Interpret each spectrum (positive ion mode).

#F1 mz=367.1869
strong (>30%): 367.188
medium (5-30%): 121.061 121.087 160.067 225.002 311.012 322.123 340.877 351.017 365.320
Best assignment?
Ion formula C18H27N2O6+; adduct and structure open. A better scan would help confirm this. It comes off at 0.7 min.

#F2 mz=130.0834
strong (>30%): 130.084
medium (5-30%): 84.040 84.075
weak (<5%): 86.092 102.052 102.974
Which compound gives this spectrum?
Precursor loses C2H4 to 102.052, CO2 to 86.092, C2H6O to 84.040. It comes off at 0.3 min.

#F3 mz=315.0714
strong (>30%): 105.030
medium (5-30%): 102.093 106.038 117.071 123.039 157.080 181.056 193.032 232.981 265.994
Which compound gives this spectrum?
Ion formula C13H15O9+; adduct and structure open. A better scan would help confirm this. Much of the strong signal is not assigned to this ion. It comes off at 1.2 min.

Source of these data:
Source: Citrus sinensis
MS platform: maXis 4G
This injection: extract: ethanol (100%); material: leaf
Dataset: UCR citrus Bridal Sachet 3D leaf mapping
